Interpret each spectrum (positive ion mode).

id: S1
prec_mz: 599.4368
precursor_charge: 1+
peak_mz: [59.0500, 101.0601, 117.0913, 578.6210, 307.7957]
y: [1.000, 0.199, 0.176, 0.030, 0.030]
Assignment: Tentatively CC(O)COC(C)COC(C)COC(C)COC(C)COCC(C)OCC(C)OCC(C)OCC(C)OCC(C)O or a related isomer (C30H62O11, [M+H]+). Estimated probability 0.52. Retention 369 s.
Chance of each structure for C30H62O11 [M+H]+: PPG (10), CC(O)COC(C)COC(C)COC(C)COC(C)COC(C)COC(C)COC(C)COC(C)COC(C)CO 0.30 | CC(O)COC(C)COC(C)COC(C)COC(C)COCC(C)OCC(C)OCC(C)OCC(C)OCC(C)O 0.13 | other 0.57
Annotated peaks: 117.0913: C6H13O2+ | 101.0601: C5H9O2+ | 59.0500: C3H7O+

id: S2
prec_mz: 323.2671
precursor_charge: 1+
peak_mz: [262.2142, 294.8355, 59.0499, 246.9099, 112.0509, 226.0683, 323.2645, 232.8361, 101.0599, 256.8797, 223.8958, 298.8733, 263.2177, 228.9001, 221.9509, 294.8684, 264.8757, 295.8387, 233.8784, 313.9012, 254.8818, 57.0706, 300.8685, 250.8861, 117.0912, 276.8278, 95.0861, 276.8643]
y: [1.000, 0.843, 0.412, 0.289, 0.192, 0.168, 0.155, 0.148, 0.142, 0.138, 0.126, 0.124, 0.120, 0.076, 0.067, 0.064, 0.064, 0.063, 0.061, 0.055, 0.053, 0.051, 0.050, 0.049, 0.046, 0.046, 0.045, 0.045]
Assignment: Ion formula probably C17H36N2NaO2+. Retention 358 s.

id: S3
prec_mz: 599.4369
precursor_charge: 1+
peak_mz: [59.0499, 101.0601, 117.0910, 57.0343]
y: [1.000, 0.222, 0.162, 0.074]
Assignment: Tentatively CC(O)COC(C)COC(C)COC(C)COC(C)COCC(C)OCC(C)OCC(C)OCC(C)OCC(C)O or a related isomer (C30H62O11, [M+H]+). Estimated probability 0.52. Retention 363 s.
Chance of each structure for C30H62O11 [M+H]+: PPG (10), CC(O)COC(C)COC(C)COC(C)COC(C)COC(C)COC(C)COC(C)COC(C)COC(C)CO 0.30 | CC(O)COC(C)COC(C)COC(C)COC(C)COCC(C)OCC(C)OCC(C)OCC(C)OCC(C)O 0.13 | other 0.57
Annotated peaks: 117.0910: C6H13O2+ | 101.0601: C5H9O2+ | 59.0499: C3H7O+ | 57.0343: C3H5O+

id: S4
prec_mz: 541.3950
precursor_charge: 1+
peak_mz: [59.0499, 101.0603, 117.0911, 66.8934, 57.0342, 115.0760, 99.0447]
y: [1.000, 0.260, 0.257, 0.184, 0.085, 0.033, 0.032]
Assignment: [M+H]+ of C27H56O10, probably PPG (9), CC(O)COC(C)COC(C)COC(C)COC(C)COC(C)COC(C)COC(C)COC(C)CO. Class: Organooxygen compounds. Estimated probability 0.71. Retention 368 s.
Chance of each structure for C27H56O10 [M+H]+: PPG (9), CC(O)COC(C)COC(C)COC(C)COC(C)COC(C)COC(C)COC(C)COC(C)CO 0.71 | other 0.29
Annotated peaks: 117.0911: C6H13O2+ | 101.0603: C5H9O2+ | 59.0499: C3H7O+ | 57.0342: C3H5O+

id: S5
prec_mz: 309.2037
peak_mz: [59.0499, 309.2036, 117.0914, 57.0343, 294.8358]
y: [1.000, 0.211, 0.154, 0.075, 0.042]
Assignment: Ion formula probably C16H30NaO4+. The call may need more than this one scan. Estimated probability 0.72. Retention 363 s.
Chance of each structure for C16H30O4 [M+Na]+: 2,2,4-Trimethyl-1,3-pentadienol diisobutyrate, CC(C)C(=O)OCC(C)(C)C(OC(=O)C(C)C)C(C)C 0.43 | (3-butanoyloxy-2,2,4-trimethylpentyl) butanoate, CCCC(=O)OCC(C)(C)C(OC(=O)CCC)C(C)C 0.04 | 2,4,4-trimethylpentane-1,3-diyl bis(2-methylpropanoate), CC(C)C(=O)OCC(C)C(OC(=O)C(C)C)C(C)(C)C 0.04 | other 0.49
Annotated peaks: 309.2036: C16H30NaO4+ (precursor) | 117.0914: C6H13O2+ | 59.0499: C3H7O+ | 57.0343: C3H5O+

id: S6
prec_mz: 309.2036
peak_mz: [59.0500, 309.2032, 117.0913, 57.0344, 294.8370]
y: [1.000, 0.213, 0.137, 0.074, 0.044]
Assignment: Ion formula probably C16H30NaO4+. The call may need more than this one scan. Estimated probability 0.66. Retention 354 s.
Chance of each structure for C16H30O4 [M+Na]+: 2,2,4-Trimethyl-1,3-pentadienol diisobutyrate, CC(C)C(=O)OCC(C)(C)C(OC(=O)C(C)C)C(C)C 0.43 | (3-butanoyloxy-2,2,4-trimethylpentyl) butanoate, CCCC(=O)OCC(C)(C)C(OC(=O)CCC)C(C)C 0.04 | 2,4,4-trimethylpentane-1,3-diyl bis(2-methylpropanoate), CC(C)C(=O)OCC(C)C(OC(=O)C(C)C)C(C)(C)C 0.04 | other 0.49
Annotated peaks: 309.2032: C16H30NaO4+ (precursor) | 117.0913: C6H13O2+ | 59.0500: C3H7O+ | 57.0344: C3H5O+

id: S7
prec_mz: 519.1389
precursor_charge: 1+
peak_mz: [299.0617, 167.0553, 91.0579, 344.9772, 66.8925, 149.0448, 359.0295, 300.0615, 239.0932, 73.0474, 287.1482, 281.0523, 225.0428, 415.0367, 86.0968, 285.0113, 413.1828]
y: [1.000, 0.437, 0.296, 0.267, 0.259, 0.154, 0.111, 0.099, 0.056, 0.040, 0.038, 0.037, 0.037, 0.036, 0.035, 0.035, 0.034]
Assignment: Reads as siloxane background ion. Estimated probability 0.95. Retention 362 s.

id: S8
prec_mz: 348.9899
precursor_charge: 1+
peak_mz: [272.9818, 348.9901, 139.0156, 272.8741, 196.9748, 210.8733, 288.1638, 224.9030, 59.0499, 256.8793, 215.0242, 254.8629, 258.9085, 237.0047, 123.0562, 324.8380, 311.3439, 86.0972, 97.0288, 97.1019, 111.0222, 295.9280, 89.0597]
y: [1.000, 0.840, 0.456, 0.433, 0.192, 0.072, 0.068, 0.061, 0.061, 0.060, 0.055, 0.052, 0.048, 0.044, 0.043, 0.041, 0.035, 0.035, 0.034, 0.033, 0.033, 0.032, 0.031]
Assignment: Ion formula C9H18Cl3NaO4P+; adduct and structure open. Retention 357 s.

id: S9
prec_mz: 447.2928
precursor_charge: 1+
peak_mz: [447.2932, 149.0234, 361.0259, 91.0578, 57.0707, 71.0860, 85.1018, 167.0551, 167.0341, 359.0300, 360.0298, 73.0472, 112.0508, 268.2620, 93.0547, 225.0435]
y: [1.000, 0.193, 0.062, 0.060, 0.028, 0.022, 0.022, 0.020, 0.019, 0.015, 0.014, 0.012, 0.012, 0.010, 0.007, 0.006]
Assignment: Ion formula C21H44NaO8+; adduct and structure open. Another ion of the same compound would help confirm this. Retention 357 s.

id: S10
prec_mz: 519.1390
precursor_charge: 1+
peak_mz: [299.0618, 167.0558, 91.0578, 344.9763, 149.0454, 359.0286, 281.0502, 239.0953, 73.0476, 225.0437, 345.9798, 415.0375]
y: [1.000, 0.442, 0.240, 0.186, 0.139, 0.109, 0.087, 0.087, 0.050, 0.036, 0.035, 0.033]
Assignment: Reads as siloxane background ion. Estimated probability 0.95. Retention 367 s.

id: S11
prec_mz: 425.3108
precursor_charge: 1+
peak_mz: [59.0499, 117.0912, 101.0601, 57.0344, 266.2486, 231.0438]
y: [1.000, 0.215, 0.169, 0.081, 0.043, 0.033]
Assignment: [M+H]+ of C21H44O8, probably PPG (7), CC(O)COC(C)COC(C)COC(C)COC(C)COC(C)COC(C)CO. Estimated probability 0.72. Retention 365 s.
Chance of each structure for C21H44O8 [M+H]+: PPG (7), CC(O)COC(C)COC(C)COC(C)COC(C)COC(C)COC(C)CO 0.72 | other 0.28
Annotated peaks: 117.0912: C6H13O2+ | 101.0601: C5H9O2+ | 59.0499: C3H7O+ | 57.0344: C3H5O+

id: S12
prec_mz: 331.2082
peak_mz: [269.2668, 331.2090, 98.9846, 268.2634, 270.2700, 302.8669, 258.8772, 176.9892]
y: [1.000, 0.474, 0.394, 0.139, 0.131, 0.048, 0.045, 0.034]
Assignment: Ion formula probably C15H32NaO6+. Another ion of the same compound would help confirm this. Much of the strong signal is not assigned to this ion. Retention 367 s.

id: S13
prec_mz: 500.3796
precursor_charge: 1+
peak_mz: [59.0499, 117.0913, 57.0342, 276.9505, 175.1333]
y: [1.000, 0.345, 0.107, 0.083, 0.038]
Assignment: [M+NH4]+ of C24H50O9, probably PPG (8), CC(O)COC(C)COC(C)COC(C)COC(C)COC(C)COC(C)COC(C)CO. Class: Organooxygen compounds. Estimated probability 0.72. Retention 359 s.
Chance of each structure for C24H50O9 [M+NH4]+: PPG (8), CC(O)COC(C)COC(C)COC(C)COC(C)COC(C)COC(C)COC(C)CO 0.72 | CC(O)COC(C)COC(C)COC(C)COCC(C)OCC(C)OCC(C)OCC(C)O 0.06 | other 0.22
Annotated peaks: 117.0913: C6H13O2+ | 59.0499: C3H7O+ | 57.0342: C3H5O+

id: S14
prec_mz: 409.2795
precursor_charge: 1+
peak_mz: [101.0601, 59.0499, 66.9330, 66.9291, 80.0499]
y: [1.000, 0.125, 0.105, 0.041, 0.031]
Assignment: Ion formula probably C20H41O8+. The call may need more than this one scan. Estimated probability 0.76. Retention 365 s.
Annotated peaks: 101.0601: C5H9O2+ | 59.0499: C3H7O+

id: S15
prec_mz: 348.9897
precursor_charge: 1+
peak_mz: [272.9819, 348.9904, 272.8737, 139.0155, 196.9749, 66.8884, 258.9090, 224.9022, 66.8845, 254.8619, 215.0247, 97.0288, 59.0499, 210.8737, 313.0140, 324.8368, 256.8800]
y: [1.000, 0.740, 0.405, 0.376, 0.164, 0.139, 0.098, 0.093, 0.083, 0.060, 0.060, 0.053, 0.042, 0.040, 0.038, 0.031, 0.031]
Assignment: Ion formula C9H18Cl3NaO4P+; adduct and structure open. A better scan would help confirm this. Retention 363 s.

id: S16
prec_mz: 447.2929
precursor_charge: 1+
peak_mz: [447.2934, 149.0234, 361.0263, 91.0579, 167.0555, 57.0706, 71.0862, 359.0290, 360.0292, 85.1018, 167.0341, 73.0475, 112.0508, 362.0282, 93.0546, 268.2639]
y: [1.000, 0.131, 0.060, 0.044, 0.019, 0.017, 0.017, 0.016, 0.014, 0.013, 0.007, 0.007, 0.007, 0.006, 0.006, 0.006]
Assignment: Ion formula C21H44NaO8+; adduct and structure open. Another ion of the same compound would help confirm this. Retention 368 s.

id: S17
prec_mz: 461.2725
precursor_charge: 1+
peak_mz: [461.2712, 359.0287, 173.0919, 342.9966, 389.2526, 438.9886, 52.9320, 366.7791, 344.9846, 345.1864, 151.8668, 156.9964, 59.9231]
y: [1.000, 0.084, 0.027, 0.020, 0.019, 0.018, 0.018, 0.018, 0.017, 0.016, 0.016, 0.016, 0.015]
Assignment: Ion formula probably C21H42NaO9+. The call may need more than this one scan. Retention 368 s.

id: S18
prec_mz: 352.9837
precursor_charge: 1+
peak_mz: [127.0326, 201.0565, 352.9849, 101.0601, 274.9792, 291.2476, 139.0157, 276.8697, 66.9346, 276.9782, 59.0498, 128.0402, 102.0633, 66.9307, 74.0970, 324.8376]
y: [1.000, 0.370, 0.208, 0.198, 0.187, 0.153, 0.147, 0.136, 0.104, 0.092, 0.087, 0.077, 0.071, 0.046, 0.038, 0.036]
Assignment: Low-mass fragments fit 101.0601 C5H9O2+, 59.0498 C3H7O+. Retention 360 s.

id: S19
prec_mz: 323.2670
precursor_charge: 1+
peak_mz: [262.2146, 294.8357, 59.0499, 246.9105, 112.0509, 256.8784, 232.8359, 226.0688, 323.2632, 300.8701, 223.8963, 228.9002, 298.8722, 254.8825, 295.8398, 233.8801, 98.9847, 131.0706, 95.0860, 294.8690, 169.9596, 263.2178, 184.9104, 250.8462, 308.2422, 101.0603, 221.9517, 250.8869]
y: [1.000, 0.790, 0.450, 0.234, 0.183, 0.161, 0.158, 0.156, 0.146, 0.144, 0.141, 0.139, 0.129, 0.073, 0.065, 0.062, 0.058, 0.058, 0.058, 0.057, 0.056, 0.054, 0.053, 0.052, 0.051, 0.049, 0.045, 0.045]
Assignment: Ion formula probably C17H36N2NaO2+. Much of the strong signal is not assigned to this ion. Retention 364 s.

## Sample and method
Organism: Bathymodiolus gladius
MS platform: Q Exactive
Preparation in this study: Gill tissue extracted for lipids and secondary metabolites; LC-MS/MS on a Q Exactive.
Sample metadata: material: gill tissue
Study: Bathymodiolus comp
